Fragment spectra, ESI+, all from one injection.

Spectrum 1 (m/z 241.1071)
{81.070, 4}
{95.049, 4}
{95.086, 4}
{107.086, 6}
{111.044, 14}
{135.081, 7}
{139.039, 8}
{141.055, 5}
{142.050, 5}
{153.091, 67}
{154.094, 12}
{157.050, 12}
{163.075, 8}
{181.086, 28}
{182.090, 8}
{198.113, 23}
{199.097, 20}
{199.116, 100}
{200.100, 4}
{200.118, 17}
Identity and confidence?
C12H17O5+; most likely C12H16O5 as [M+H]+. No structure assigned. Some main peaks are unassigned, so the spectrum may be mixed. tR 5.5 min.

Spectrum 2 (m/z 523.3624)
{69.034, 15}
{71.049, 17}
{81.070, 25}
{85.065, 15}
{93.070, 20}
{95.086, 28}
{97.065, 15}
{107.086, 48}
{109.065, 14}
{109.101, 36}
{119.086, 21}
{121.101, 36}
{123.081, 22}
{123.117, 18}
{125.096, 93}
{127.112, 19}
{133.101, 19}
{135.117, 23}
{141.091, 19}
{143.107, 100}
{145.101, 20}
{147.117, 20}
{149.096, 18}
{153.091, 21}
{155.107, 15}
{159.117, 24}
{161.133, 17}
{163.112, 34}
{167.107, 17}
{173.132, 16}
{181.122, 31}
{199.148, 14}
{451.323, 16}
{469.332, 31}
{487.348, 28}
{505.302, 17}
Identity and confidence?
C30H51O7+; most likely C30H50O7 as [M+H]+. No structure assigned. (p = 0.72). tR 5.5 min.
Peak formulas, by exact mass: 469.332 C30H45O4+ (3 H2O lost) | 199.148 C15H19+ | 181.122 C11H17O2+ | 173.132 C13H17+ | 167.107 C10H15O2+ | 163.112 C11H15O+ | 161.133 C12H17+ | 159.117 C12H15+ | 155.107 C9H15O2+ | 153.091 C9H13O2+ | 149.096 C10H13O+ | 147.117 C11H15+ | 145.101 C11H13+ | 143.107 C8H15O2+ | 141.091 C8H13O2+ | 135.117 C10H15+ | 133.101 C10H13+ | 127.112 C8H15O+ | 125.096 C8H13O+ | 123.117 C9H15+ | 123.081 C8H11O+ | 119.086 C9H11+ | 109.101 C8H13+ | 109.065 C7H9O+ | 107.086 C8H11+ | 97.065 C6H9O+ | 95.086 C7H11+ | 93.070 C7H9+ | 85.065 C5H9O+ | 81.070 C6H9+ | 71.049 C4H7O+ | 69.034 C4H5O+
Ranked candidates for C30H50O7 [M+H]+: CC(C)(O)C1CCC(C)(C2CCC(C)(C3CCC(C4(C)CCC5(OC(C)(C)C6CCC5(C)O6)O4)O3)O2)O1: 0.21 | C=C(CO)C1CCC(C)(C2CCC3(C)OC(C4(C)CCC(C5(C)CCC(C(C)(C)O)O5)O4)CCC3O2)O1: 0.05 | C=C(CO)C1CCC(C)(C2CCC3(C)OC(C(=C)CCC(O)C4(C)CCC(C(C)(C)O)O4)CCC3O2)O1 (in silico): 0.03 | CC(C)(O)C1CCC(C)(C2C(O)CC3(C)C4CC(O)C(C(C)(C)O)C5(CCC(=O)O)CC45CCC23C)O1: 0.03 | other: 0.68

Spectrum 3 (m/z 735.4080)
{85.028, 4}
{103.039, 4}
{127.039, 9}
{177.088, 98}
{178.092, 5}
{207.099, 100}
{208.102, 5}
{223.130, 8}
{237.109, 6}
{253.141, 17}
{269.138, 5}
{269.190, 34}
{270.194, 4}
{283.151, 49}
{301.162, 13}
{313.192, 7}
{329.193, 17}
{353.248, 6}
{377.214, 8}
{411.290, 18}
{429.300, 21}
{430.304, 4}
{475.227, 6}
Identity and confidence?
Formula candidates: C41H60NaO10+ (92% of fragment height). Fragments with one fitting formula: 127.039 C6H7O3+. tR 5.5 min.

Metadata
Sample origin: Alternaria
Acquired on: Q Exactive
Sample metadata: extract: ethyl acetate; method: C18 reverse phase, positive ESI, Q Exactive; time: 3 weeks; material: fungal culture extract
Dataset: Chemical and Genetic Fungal Diversity
